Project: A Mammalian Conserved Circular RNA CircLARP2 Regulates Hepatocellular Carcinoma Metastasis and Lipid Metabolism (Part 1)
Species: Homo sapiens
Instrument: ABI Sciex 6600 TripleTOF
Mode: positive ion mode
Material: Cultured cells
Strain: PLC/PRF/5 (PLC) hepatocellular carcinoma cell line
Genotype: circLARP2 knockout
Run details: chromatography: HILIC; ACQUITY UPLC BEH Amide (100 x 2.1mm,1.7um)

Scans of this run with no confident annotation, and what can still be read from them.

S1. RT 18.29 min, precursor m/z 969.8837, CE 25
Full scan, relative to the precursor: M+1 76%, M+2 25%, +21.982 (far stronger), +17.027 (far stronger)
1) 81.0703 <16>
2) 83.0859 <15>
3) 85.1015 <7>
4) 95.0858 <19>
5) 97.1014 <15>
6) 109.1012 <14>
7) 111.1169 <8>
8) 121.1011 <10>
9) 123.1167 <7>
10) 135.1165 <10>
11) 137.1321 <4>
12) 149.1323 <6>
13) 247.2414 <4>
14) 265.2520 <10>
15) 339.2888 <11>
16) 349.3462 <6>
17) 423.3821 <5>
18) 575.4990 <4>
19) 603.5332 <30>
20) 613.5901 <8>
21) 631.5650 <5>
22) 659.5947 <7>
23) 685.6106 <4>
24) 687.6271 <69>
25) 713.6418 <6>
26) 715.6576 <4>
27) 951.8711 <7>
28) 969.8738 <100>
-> By mass alone: 149.1323 C11H17+, 137.1321 C10H17+, 135.1165 C10H15+, 123.1167 C9H15+, 121.1011 C9H13+, 111.1169 C8H15+, 109.1012 C8H13+, 97.1014 C7H13+, 95.0858 C7H11+, 85.1015 C6H13+, 83.0859 C6H11+, 81.0703 C6H9+.

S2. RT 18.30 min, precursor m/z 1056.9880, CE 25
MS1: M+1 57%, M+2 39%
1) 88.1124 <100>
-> Best ion formula, uncertain: C68H130NO6+. Class: Glycerolipids.

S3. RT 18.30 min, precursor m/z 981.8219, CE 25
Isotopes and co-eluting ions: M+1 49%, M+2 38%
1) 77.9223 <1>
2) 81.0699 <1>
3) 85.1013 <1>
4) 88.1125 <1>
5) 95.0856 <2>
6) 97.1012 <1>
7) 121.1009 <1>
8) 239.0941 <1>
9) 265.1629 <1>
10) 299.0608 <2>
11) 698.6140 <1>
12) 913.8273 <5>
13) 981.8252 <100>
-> The ion is C61H114KO6+. Another ion of the same compound would help confirm this.

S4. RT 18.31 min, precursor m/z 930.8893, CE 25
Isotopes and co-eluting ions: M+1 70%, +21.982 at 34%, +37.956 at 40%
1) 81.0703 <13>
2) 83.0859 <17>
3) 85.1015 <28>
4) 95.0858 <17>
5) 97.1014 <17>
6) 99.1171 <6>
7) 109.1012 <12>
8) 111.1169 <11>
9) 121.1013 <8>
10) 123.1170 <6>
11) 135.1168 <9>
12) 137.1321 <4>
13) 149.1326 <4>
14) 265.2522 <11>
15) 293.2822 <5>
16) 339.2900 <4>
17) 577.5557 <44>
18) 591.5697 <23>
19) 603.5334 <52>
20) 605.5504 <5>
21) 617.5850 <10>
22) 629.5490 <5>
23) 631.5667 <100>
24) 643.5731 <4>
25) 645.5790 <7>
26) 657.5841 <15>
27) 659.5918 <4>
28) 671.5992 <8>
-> By mass alone: 135.1168 C10H15+, 123.1170 C9H15+, 121.1013 C9H13+, 111.1169 C8H15+, 109.1012 C8H13+, 99.1171 C7H15+, 97.1014 C7H13+, 95.0858 C7H11+, 85.1015 C6H13+, 83.0859 C6H11+, 81.0703 C6H9+.

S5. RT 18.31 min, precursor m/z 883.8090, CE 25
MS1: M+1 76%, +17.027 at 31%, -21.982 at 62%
1) 85.1016 <1> C6H13+
2) 579.5727 <1> C38H75O3+
3) 883.8054 <100> C56H108NaO5+ precursor
-> Best ion formula, uncertain: C56H108NaO5+.

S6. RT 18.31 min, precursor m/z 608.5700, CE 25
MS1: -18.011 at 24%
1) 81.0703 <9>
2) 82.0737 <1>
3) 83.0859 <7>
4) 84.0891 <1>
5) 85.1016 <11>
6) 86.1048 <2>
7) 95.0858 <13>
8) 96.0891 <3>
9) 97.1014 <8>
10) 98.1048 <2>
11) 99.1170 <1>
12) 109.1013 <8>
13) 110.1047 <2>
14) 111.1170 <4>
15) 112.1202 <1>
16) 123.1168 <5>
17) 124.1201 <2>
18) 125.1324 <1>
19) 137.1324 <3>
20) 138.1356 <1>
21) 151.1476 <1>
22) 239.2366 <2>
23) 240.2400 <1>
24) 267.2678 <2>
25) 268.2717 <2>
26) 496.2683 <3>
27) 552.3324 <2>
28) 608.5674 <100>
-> Best ion formula, uncertain: C39H75O4+.

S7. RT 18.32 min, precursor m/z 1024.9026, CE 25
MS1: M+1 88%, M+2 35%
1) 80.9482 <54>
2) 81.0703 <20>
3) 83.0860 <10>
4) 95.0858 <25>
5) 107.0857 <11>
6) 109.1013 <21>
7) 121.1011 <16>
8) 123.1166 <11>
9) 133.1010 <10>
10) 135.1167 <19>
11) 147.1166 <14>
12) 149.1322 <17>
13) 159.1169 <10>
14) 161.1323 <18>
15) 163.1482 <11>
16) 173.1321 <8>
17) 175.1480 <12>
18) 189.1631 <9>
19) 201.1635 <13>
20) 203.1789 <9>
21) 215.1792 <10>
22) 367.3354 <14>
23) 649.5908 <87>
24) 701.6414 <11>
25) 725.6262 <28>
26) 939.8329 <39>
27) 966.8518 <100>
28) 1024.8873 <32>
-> By mass alone: 173.1321 C13H17+, 163.1482 C12H19+, 161.1323 C12H17+, 159.1169 C12H15+, 149.1322 C11H17+, 147.1166 C11H15+, 135.1167 C10H15+, 133.1010 C10H13+, 123.1166 C9H15+, 121.1011 C9H13+, 109.1013 C8H13+, 107.0857 C8H11+, 95.0858 C7H11+, 83.0860 C6H11+, 81.0703 C6H9+.

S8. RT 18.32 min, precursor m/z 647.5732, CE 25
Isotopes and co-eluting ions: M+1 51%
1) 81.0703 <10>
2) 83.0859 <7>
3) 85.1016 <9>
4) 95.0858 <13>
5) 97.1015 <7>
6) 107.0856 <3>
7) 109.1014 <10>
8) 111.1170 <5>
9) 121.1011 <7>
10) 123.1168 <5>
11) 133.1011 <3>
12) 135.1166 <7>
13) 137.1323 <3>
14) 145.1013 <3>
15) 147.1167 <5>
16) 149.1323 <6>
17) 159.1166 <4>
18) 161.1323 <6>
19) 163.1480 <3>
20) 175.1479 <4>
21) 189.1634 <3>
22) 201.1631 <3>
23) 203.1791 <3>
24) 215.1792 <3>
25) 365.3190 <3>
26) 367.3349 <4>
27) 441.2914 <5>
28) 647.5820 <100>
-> Tentative formulas, best first: C45H75O2+, score 0.34. By mass alone: 163.1480 C12H19+, 161.1323 C12H17+, 159.1166 C12H15+, 149.1323 C11H17+, 147.1167 C11H15+, 145.1013 C11H13+, 137.1323 C10H17+, 135.1166 C10H15+, 133.1011 C10H13+, 123.1168 C9H15+, 121.1011 C9H13+, 111.1170 C8H15+, 109.1014 C8H13+, 107.0856 C8H11+, 97.1015 C7H13+, 95.0858 C7H11+, 85.1016 C6H13+, 83.0859 C6H11+, 81.0703 C6H9+.

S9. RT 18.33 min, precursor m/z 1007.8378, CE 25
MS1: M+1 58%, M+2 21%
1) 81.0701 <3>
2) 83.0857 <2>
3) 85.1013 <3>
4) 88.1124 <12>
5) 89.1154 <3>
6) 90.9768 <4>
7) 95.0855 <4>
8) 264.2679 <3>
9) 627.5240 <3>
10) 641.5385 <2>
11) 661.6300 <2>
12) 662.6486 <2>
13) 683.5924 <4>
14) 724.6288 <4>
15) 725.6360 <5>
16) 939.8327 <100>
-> The ion is C63H116KO6+. Another ion of the same compound would help confirm this.

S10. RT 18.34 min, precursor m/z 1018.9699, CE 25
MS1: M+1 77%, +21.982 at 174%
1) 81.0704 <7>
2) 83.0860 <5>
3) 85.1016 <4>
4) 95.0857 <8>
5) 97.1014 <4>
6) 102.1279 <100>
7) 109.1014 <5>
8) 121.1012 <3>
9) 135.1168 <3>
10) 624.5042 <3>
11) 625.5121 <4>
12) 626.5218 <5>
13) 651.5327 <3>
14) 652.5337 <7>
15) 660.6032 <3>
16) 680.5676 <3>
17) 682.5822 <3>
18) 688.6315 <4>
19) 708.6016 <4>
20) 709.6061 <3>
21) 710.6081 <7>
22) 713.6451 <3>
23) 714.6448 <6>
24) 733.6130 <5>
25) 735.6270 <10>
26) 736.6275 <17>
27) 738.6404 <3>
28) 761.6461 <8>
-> By mass alone: 102.1279 C6H16N+, 95.0857 C7H11+, 83.0860 C6H11+, 81.0704 C6H9+.

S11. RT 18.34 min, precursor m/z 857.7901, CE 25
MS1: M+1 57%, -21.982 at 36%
1) 85.1016 <1> C6H13+
2) 579.5723 <1> C38H75O3+
3) 601.5570 <1>
4) 857.7903 <100> C54H106NaO5+ precursor
-> Best ion formula, uncertain: C54H106NaO5+.

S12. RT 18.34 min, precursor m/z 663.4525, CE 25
1) 81.0703 <69> C6H9+
2) 82.0735 <7>
3) 83.0859 <63> C6H11+
4) 84.0892 <7>
5) 85.1016 <67> C6H13+
6) 95.0858 <100> C7H11+
7) 96.0892 <13>
8) 97.1014 <60> C7H13+
9) 98.1047 <9>
10) 99.1170 <11> C7H15+
11) 109.1013 <66> C8H13+
12) 110.1047 <9>
13) 111.1169 <31> C8H15+
14) 113.1320 <5> C8H17+
15) 121.1012 <10> C9H13+
16) 123.1168 <38> C9H15+
17) 124.1204 <7>
18) 125.1325 <13> C9H17+
19) 135.1166 <10> C10H15+
20) 137.1324 <17> C10H17+
21) 151.1481 <9> C11H19+
22) 165.1641 <5> C12H21+
23) 239.2365 <30> C16H31O+
24) 351.3593 <8>
25) 439.2026 <13> C26H32O4P+
26) 495.2650 <69> C30H40O4P+
27) 551.3279 <57> C34H48O4P+
28) 607.3909 <33> C38H56O4P+ (loss of C4H8)
-> Best ion formula, uncertain: C42H64O4P+. This spectrum alone may not be enough to confirm it. The spectrum may be mixed.
Candidates for C42H63O4P [M+H]+, with the chance of each: 36% Tris(2,4-di-tert-butylphenyl)phosphate, CC(C)(C)c1ccc(OP(=O)(Oc2ccc(C(C)(C)C)cc2C(C)(C)C)Oc2ccc(C(C)(C)C)cc2C(C)(C)C)c(C(C)(C)C)c1; 8% tris(3,5-ditert-butylphenyl) phosphate, CC(C)(C)c1cc(OP(=O)(Oc2cc(C(C)(C)C)cc(C(C)(C)C)c2)Oc2cc(C(C)(C)C)cc(C(C)(C)C)c2)cc(C(C)(C)C)c1; 56% none of these

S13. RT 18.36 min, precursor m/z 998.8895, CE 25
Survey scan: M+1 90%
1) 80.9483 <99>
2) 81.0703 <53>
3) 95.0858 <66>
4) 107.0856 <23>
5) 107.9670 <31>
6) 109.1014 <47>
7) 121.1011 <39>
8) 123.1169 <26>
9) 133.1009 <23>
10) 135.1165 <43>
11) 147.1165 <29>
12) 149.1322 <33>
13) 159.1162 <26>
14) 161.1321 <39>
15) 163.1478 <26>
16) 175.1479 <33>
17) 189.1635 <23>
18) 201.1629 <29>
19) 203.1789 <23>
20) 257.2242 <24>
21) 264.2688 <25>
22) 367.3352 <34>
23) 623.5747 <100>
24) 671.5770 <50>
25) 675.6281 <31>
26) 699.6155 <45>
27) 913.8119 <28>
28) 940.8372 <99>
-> By mass alone: 163.1478 C12H19+, 161.1321 C12H17+, 149.1322 C11H17+, 147.1165 C11H15+, 135.1165 C10H15+, 133.1009 C10H13+, 123.1169 C9H15+, 121.1011 C9H13+, 109.1014 C8H13+, 107.0856 C8H11+, 95.0858 C7H11+, 81.0703 C6H9+.

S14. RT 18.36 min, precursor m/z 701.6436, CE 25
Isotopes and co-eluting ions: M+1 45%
1) 79.0547 <1> C6H7+
2) 81.0703 <11> C6H9+
3) 83.0859 <12> C6H11+
4) 85.1016 <2> C6H13+
5) 93.0701 <2> C7H9+
6) 95.0858 <15> C7H11+
7) 97.1014 <12> C7H13+
8) 107.0857 <2> C8H11+
9) 109.1013 <10> C8H13+
10) 111.1169 <6> C8H15+
11) 113.0962 <1> C7H13O+
12) 121.1012 <6> C9H13+
13) 123.1168 <5> C9H15+
14) 125.1325 <2> C9H17+
15) 127.1116 <1> C8H15O+
16) 135.1167 <5> C10H15+
17) 137.1323 <2> C10H17+
18) 149.1322 <3> C11H17+
19) 151.1480 <2> C11H19+
20) 163.1478 <1> C12H19+
21) 165.1636 <1> C12H21+
22) 247.2414 <2> C18H31+
23) 265.2520 <5> C18H33O+
24) 279.2684 <1> C19H35O+
25) 345.3506 <2>
26) 349.3466 <2> C24H45O+
27) 363.3614 <6> C25H47O+
28) 701.6423 <100> C46H85O4+ precursor
-> Best ion formula, uncertain: C46H85O4+.

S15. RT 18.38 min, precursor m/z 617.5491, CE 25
1) 79.0542 <2> C6H7+
2) 81.0703 <19> C6H9+
3) 83.0859 <30> C6H11+
4) 85.1015 <23> C6H13+
5) 93.0702 <4> C7H9+
6) 95.0858 <25> C7H11+
7) 97.1014 <31> C7H13+
8) 99.1173 <3> C7H15+
9) 107.0856 <4> C8H11+
10) 109.1013 <15> C8H13+
11) 111.1169 <17> C8H15+
12) 113.0958 <2> C7H13O+
13) 121.1011 <10> C9H13+
14) 123.1167 <8> C9H15+
15) 125.1324 <4> C9H17+
16) 135.1166 <11> C10H15+
17) 137.1324 <4> C10H17+
18) 149.1325 <6> C11H17+
19) 151.1471 <2>
20) 163.1479 <3> C12H19+
21) 165.1627 <2>
22) 179.1785 <2>
23) 247.2402 <3>
24) 261.2562 <2>
25) 265.2528 <7> C18H33O+
26) 279.2675 <6>
27) 307.2977 <2>
28) 617.5504 <100> C40H73O4+ precursor
-> Best ion formula, uncertain: C40H73O4+. The spectrum may be mixed.
